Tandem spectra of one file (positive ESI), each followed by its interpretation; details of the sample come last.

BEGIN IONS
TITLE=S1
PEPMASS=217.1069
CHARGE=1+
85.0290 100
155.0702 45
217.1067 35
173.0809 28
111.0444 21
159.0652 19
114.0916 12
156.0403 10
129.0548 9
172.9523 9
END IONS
Tentatively Azimexon, CC(C)(N1CC1C#N)N1CC1C(N)=O (C9H14N4O, [M+Na]+). A better scan would help confirm this. (p = 0.56). Retention time: 27 s.
Candidates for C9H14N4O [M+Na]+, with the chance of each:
  Azimexon, CC(C)(N1CC1C#N)N1CC1C(N)=O 0.56
  something else 0.44
Peak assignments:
  114.0916 C6H12NO+
  217.1067 precursor

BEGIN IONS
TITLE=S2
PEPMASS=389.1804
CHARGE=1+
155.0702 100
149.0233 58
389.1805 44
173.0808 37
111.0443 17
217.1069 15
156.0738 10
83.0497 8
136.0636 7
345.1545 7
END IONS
Tentatively 1,4,7,14,17-pentaoxacyclotricosane-8,13,18,23-tetrone, O=C1CCCCC(=O)OCCOC(=O)CCCCC(=O)OCCOCCO1 (C18H28O9, [M+H]+). (p = 0.65). Retention time: 28 s.
Candidates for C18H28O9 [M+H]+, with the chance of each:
  1,4,7,14,17-pentaoxacyclotricosane-8,13,18,23-tetrone, O=C1CCCCC(=O)OCCOC(=O)CCCCC(=O)OCCOCCO1 0.65
  something else 0.35
Peak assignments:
  83.0497 C5H7O+
  111.0443 C6H7O2+
  149.0233 C8H5O3+
  217.1069 C10H17O5+
  345.1545 C16H25O8+ (loss of C2H4O)
  389.1805 precursor

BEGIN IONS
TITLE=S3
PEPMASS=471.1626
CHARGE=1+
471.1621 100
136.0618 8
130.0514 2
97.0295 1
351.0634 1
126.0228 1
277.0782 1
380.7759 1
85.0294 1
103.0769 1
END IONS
Best ion formula, uncertain: C20H32KO10+. Another ion of the same compound would help confirm this. Retention time: 29 s.

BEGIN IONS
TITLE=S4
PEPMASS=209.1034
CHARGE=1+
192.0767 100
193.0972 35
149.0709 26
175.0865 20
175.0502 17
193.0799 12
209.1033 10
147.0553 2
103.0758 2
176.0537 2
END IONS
Likely formula C9H12N4O2 ([M+H]+, ion C9H13N4O2+). (p = 0.72). Retention time: 30 s.
Candidates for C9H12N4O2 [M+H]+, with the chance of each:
  [3-(carbamoylamino)-4-methylphenyl]urea, Cc1ccc(NC(N)=O)cc1NC(N)=O 0.41
  [3-(carbamoylamino)-2-methylphenyl]urea, Cc1c(NC(N)=O)cccc1NC(N)=O 0.03
  something else 0.56
Peak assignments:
  149.0709 C8H9N2O+ (loss of CH4N2O)
  192.0767 C9H10N3O2+ (loss of NH3)
  209.1033 precursor

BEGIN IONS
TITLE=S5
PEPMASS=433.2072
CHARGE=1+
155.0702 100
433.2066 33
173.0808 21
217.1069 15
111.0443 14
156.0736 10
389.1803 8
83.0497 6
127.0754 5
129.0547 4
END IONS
Tentatively 1,4,7,14,17,20-hexaoxacyclohexacosane-8,13,21,26-tetrone, O=C1CCCCC(=O)OCCOCCOC(=O)CCCCC(=O)OCCOCCO1 (C20H32O10, [M+H]+). Class: Carboxylic acids and derivatives. (p = 0.67). Retention time: 31 s.
Candidates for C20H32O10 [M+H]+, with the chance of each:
  1,4,7,14,17,20-hexaoxacyclohexacosane-8,13,21,26-tetrone, O=C1CCCCC(=O)OCCOCCOC(=O)CCCCC(=O)OCCOCCO1 0.67
  something else 0.33
Peak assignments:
  83.0497 C5H7O+
  111.0443 C6H7O2+
  127.0754 C7H11O2+
  129.0547 C6H9O3+
  217.1069 C10H17O5+
  389.1803 C18H29O9+ (loss of C2H4O)
  433.2066 precursor

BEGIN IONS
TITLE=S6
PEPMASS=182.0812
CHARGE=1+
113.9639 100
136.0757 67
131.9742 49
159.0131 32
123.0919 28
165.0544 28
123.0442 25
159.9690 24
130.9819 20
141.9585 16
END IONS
Ion formula C9H12NO3+; adduct and structure open. Some main peaks are unassigned, so the spectrum may be mixed. Retention time: 32 s.

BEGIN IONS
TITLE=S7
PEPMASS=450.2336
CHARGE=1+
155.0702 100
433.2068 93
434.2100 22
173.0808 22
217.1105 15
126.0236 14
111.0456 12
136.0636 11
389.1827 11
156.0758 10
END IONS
Likely 1,4,7,14,17,20-hexaoxacyclohexacosane-8,13,21,26-tetrone, O=C1CCCCC(=O)OCCOCCOC(=O)CCCCC(=O)OCCOCCO1 (C20H32O10, [M+NH4]+). Class: Carboxylic acids and derivatives. (p = 0.73). Retention time: 33 s.
Candidates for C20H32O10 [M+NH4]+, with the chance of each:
  1,4,7,14,17,20-hexaoxacyclohexacosane-8,13,21,26-tetrone, O=C1CCCCC(=O)OCCOCCOC(=O)CCCCC(=O)OCCOCCO1 0.73
  something else 0.27
Peak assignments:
  111.0456 C6H7O2+
  389.1827 C18H29O9+ (loss of C2H7NO)
  433.2068 C20H33O10+ (loss of NH3)

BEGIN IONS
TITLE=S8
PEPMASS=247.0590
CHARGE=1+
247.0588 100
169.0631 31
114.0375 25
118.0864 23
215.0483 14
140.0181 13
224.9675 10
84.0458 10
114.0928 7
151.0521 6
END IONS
By mass alone: 118.0864 C5H12NO2+, 84.0458 C4H6NO+. Commonly read as 84.0458 (glutamate or glutamine fragment), though other structures fit. Retention time: 33 s.

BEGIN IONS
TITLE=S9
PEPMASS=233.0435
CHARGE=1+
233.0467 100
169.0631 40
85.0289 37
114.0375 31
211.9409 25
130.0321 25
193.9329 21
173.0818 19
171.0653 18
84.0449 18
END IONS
Best ion formula, uncertain: C8H10KN4O2+. Another ion of the same compound would help confirm this. Retention time: 33 s.

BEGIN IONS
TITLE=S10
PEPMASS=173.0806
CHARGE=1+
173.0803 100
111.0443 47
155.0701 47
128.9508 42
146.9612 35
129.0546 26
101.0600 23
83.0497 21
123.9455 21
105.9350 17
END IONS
Ion formula C8H13O4+; adduct and structure open. Possibly formed in the source. Retention time: 34 s.

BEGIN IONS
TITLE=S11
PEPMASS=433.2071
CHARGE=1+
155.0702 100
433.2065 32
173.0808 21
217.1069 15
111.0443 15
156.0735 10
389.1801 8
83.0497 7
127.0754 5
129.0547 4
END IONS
Tentatively 1,4,7,14,17,20-hexaoxacyclohexacosane-8,13,21,26-tetrone, O=C1CCCCC(=O)OCCOCCOC(=O)CCCCC(=O)OCCOCCO1 (C20H32O10, [M+H]+). Class: Carboxylic acids and derivatives. (p = 0.67). Retention time: 37 s.
Candidates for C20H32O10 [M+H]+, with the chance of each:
  1,4,7,14,17,20-hexaoxacyclohexacosane-8,13,21,26-tetrone, O=C1CCCCC(=O)OCCOCCOC(=O)CCCCC(=O)OCCOCCO1 0.67
  something else 0.33
Peak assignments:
  83.0497 C5H7O+
  111.0443 C6H7O2+
  127.0754 C7H11O2+
  129.0547 C6H9O3+
  217.1069 C10H17O5+
  389.1801 C18H29O9+ (loss of C2H4O)
  433.2065 precursor

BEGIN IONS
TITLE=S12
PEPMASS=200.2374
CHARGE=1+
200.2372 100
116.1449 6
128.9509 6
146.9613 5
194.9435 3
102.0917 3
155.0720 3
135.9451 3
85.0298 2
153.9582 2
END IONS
Best ion formula, uncertain: C13H30N+. A better scan would help confirm this. Retention time: 37 s.

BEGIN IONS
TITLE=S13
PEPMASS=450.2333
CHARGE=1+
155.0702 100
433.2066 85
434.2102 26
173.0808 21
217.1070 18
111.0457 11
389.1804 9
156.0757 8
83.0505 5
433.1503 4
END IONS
Likely 1,4,7,14,17,20-hexaoxacyclohexacosane-8,13,21,26-tetrone, O=C1CCCCC(=O)OCCOCCOC(=O)CCCCC(=O)OCCOCCO1 (C20H32O10, [M+NH4]+). Class: Carboxylic acids and derivatives. (p = 0.74). Retention time: 38 s.
Candidates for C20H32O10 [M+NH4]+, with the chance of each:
  1,4,7,14,17,20-hexaoxacyclohexacosane-8,13,21,26-tetrone, O=C1CCCCC(=O)OCCOCCOC(=O)CCCCC(=O)OCCOCCO1 0.74
  something else 0.26
Peak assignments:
  83.0505 C5H7O+
  111.0457 C6H7O2+
  217.1070 C10H17O5+
  389.1804 C18H29O9+ (loss of C2H7NO)
  433.2066 C20H33O10+ (loss of NH3)

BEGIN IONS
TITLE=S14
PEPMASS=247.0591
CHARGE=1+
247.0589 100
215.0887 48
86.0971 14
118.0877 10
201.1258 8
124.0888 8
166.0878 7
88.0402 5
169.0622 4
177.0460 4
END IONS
Best ion formula, uncertain: C9H12KN4O2+. Another ion of the same compound would help confirm this. Retention time: 39 s.

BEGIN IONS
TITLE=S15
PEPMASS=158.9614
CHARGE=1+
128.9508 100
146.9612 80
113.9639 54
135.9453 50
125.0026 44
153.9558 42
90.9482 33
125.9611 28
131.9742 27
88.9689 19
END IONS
Likely inorganic or metal-containing ion. (p = 0.80). Retention time: 40 s.

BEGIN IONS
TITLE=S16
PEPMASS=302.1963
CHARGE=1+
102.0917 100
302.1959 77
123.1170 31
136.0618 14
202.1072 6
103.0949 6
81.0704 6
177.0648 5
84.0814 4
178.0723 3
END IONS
Tentatively CC1(C)CC(OC(=O)CCC(=O)O)CC(C)(C)N1CCO (C15H27NO5, [M+H]+). (p = 0.64). Retention time: 40 s.
Candidates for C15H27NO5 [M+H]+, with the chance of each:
  CC1(C)CC(OC(=O)CCC(=O)O)CC(C)(C)N1CCO 0.64
  CC1(C)CC(O)CC(C)(C)N1CCOC(=O)CCC(=O)O 0.05
  CCON1C(C)(C)CC(OC(=O)CCC(=O)O)CC1(C)C 0.04
  CC(O)N1C(C)(C)CC(OC(=O)CCC(=O)O)CC1(C)C 0.03
  something else 0.24
Peak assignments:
  81.0704 C6H9+
  102.0917 C5H12NO+
  123.1170 C9H15+
  136.0618 C4H10NO4+
  202.1072 C9H16NO4+
  302.1959 precursor

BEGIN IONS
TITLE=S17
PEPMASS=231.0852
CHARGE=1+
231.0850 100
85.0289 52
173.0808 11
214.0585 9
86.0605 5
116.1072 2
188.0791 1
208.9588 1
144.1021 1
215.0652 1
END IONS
Likely formula C9H12N4O2 ([M+Na]+, ion C9H12N4NaO2+). A better scan would help confirm this. (p = 0.81). Retention time: 40 s.
Peak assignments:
  85.0289 C4H5O2+
  86.0605 C4H8NO+
  214.0585 C9H9N3NaO2+ (loss of NH3)
  231.0850 precursor

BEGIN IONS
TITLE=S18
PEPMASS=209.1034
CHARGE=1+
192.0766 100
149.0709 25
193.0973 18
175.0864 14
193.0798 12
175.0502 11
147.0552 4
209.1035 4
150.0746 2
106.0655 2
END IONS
Likely formula C9H12N4O2 ([M+H]+, ion C9H13N4O2+). (p = 0.72). Retention time: 40 s.
Candidates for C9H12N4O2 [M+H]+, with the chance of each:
  [3-(carbamoylamino)-4-methylphenyl]urea, Cc1ccc(NC(N)=O)cc1NC(N)=O 0.41
  [3-(carbamoylamino)-2-methylphenyl]urea, Cc1c(NC(N)=O)cccc1NC(N)=O 0.03
  something else 0.56
Peak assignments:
  147.0552 C8H7N2O+ (loss of CH6N2O)
  149.0709 C8H9N2O+ (loss of CH4N2O)
  192.0766 C9H10N3O2+ (loss of NH3)
  209.1035 precursor

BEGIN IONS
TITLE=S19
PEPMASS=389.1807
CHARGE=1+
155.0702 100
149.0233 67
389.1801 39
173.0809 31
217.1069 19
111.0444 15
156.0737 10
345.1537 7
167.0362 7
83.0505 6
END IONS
Tentatively 1,4,7,14,17-pentaoxacyclotricosane-8,13,18,23-tetrone, O=C1CCCCC(=O)OCCOC(=O)CCCCC(=O)OCCOCCO1 (C18H28O9, [M+H]+). (p = 0.65). Retention time: 41 s.
Candidates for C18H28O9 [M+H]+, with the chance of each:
  1,4,7,14,17-pentaoxacyclotricosane-8,13,18,23-tetrone, O=C1CCCCC(=O)OCCOC(=O)CCCCC(=O)OCCOCCO1 0.65
  something else 0.35
Peak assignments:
  83.0505 C5H7O+
  111.0444 C6H7O2+
  149.0233 C8H5O3+
  167.0362 C8H7O4+
  217.1069 C10H17O5+
  345.1537 C16H25O8+ (loss of C2H4O)
  389.1801 precursor

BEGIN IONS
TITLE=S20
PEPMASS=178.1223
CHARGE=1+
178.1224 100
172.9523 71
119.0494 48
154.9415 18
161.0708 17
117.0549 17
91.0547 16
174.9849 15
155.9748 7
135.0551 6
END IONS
Best ion formula, uncertain: C11H16NO+. Retention time: 42 s.

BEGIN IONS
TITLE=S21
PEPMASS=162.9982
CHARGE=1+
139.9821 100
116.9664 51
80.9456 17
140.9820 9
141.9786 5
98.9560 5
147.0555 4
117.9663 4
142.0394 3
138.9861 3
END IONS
Likely inorganic or metal-containing ion. (p = 0.80). Retention time: 42 s.

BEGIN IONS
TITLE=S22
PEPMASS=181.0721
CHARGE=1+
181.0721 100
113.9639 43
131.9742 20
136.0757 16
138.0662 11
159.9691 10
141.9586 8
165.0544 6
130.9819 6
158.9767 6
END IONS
Likely formula C7H8N4O2 ([M+H]+, ion C7H9N4O2+). Retention time: 43 s.

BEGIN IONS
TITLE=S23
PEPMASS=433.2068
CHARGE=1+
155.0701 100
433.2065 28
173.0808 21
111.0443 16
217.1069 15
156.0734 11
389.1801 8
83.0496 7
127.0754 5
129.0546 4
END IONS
Tentatively 1,4,7,14,17,20-hexaoxacyclohexacosane-8,13,21,26-tetrone, O=C1CCCCC(=O)OCCOCCOC(=O)CCCCC(=O)OCCOCCO1 (C20H32O10, [M+H]+). Class: Carboxylic acids and derivatives. (p = 0.67). Retention time: 43 s.
Candidates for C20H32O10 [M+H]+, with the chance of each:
  1,4,7,14,17,20-hexaoxacyclohexacosane-8,13,21,26-tetrone, O=C1CCCCC(=O)OCCOCCOC(=O)CCCCC(=O)OCCOCCO1 0.67
  something else 0.33
Peak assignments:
  83.0496 C5H7O+
  111.0443 C6H7O2+
  127.0754 C7H11O2+
  129.0546 C6H9O3+
  217.1069 C10H17O5+
  389.1801 C18H29O9+ (loss of C2H4O)
  433.2065 precursor

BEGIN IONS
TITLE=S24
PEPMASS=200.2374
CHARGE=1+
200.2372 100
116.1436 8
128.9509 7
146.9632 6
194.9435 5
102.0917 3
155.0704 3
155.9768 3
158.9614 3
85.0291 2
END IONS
Best ion formula, uncertain: C13H30N+. A better scan would help confirm this. Retention time: 44 s.

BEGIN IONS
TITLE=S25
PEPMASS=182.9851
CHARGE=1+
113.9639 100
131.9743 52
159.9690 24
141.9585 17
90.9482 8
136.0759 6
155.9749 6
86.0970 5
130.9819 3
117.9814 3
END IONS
Likely inorganic or metal-containing ion. (p = 0.80). Retention time: 46 s.

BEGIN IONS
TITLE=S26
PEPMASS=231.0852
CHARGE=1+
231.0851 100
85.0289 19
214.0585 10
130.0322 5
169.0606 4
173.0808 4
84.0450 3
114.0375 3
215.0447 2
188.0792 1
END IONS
Likely formula C9H12N4O2 ([M+Na]+, ion C9H12N4NaO2+). A better scan would help confirm this. (p = 0.72). Retention time: 46 s.
Peak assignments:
  84.0450 C4H6NO+
  85.0289 C4H5O2+
  188.0792 C8H11N3NaO+ (loss of HNCO)
  214.0585 C9H9N3NaO2+ (loss of NH3)
  231.0851 precursor

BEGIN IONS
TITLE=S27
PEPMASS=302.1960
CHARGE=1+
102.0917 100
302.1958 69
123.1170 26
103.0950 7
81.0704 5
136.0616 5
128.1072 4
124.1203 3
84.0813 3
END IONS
Tentatively CC1(C)CC(OC(=O)CCC(=O)O)CC(C)(C)N1CCO (C15H27NO5, [M+H]+). (p = 0.66). Retention time: 46 s.
Candidates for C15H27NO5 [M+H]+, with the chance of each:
  CC1(C)CC(OC(=O)CCC(=O)O)CC(C)(C)N1CCO 0.66
  CC1(C)CC(O)CC(C)(C)N1CCOC(=O)CCC(=O)O 0.05
  CCON1C(C)(C)CC(OC(=O)CCC(=O)O)CC1(C)C 0.04
  CC(O)N1C(C)(C)CC(OC(=O)CCC(=O)O)CC1(C)C 0.03
  something else 0.22
Peak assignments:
  81.0704 C6H9+
  102.0917 C5H12NO+
  123.1170 C9H15+
  136.0616 C4H10NO4+
  302.1958 precursor

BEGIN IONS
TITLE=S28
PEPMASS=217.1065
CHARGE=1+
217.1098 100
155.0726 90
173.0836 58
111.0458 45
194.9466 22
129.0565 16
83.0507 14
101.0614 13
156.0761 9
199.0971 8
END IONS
Best ion formula, uncertain: C10H17O5+. A better scan would help confirm this. Retention time: 46 s.

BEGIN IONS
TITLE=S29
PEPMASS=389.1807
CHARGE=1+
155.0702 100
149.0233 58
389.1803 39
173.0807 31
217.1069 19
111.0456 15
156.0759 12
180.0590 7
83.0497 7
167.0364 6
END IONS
Tentatively 1,4,7,14,17-pentaoxacyclotricosane-8,13,18,23-tetrone, O=C1CCCCC(=O)OCCOC(=O)CCCCC(=O)OCCOCCO1 (C18H28O9, [M+H]+). (p = 0.65). Retention time: 47 s.
Candidates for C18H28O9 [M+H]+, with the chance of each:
  1,4,7,14,17-pentaoxacyclotricosane-8,13,18,23-tetrone, O=C1CCCCC(=O)OCCOC(=O)CCCCC(=O)OCCOCCO1 0.65
  something else 0.35
Peak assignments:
  83.0497 C5H7O+
  111.0456 C6H7O2+
  149.0233 C8H5O3+
  217.1069 C10H17O5+
  389.1803 precursor

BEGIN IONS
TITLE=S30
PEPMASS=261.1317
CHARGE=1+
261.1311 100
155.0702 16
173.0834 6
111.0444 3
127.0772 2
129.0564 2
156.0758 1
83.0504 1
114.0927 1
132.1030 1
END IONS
[M+Na]+ of C10H22O6; a weak lead is pentaethylene glycol, OCCOCCOCCOCCOCCO or something close to it. Another ion of the same compound would help confirm this. (p = 0.54). Retention time: 47 s.
Peak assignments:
  83.0504 C5H7O+
  111.0444 C6H7O2+
  127.0772 C7H11O2+
  129.0564 C6H9O3+
  261.1311 precursor

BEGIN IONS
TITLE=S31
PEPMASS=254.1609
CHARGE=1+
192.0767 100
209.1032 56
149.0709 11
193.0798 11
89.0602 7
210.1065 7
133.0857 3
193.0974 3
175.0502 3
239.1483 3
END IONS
Best ion formula, uncertain: C10H24NO6+. The call may need more than this one scan. Some main peaks are unassigned, so the spectrum may be mixed. Retention time: 48 s.

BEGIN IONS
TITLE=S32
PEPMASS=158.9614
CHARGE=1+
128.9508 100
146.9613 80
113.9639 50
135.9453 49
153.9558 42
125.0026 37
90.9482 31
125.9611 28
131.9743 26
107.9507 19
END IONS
Likely inorganic or metal-containing ion. (p = 0.80). Retention time: 50 s.

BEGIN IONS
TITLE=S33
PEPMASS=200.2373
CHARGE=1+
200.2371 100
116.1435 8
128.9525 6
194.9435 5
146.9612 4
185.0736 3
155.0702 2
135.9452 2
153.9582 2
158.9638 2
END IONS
Best ion formula, uncertain: C13H30N+. A better scan would help confirm this. Retention time: 50 s.

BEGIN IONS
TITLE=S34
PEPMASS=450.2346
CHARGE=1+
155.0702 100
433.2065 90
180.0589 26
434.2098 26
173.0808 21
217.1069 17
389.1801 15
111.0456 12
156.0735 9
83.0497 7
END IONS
Likely 1,4,7,14,17,20-hexaoxacyclohexacosane-8,13,21,26-tetrone, O=C1CCCCC(=O)OCCOCCOC(=O)CCCCC(=O)OCCOCCO1 (C20H32O10, [M+NH4]+). Class: Carboxylic acids and derivatives. (p = 0.73). Retention time: 50 s.
Candidates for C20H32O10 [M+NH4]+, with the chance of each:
  1,4,7,14,17,20-hexaoxacyclohexacosane-8,13,21,26-tetrone, O=C1CCCCC(=O)OCCOCCOC(=O)CCCCC(=O)OCCOCCO1 0.73
  something else 0.27
Peak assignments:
  83.0497 C5H7O+
  111.0456 C6H7O2+
  217.1069 C10H17O5+
  389.1801 C18H29O9+ (loss of C2H7NO)
  433.2065 C20H33O10+ (loss of NH3)

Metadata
Organism: Homo sapiens
MS platform: Q Exactive
Preparation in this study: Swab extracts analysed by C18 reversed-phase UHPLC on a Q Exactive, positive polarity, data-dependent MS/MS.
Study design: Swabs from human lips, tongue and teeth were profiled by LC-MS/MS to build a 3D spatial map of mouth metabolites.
Material: mouth swab
Method: C18 RP-UHPLC, Q Exactive, positive mode
Dataset: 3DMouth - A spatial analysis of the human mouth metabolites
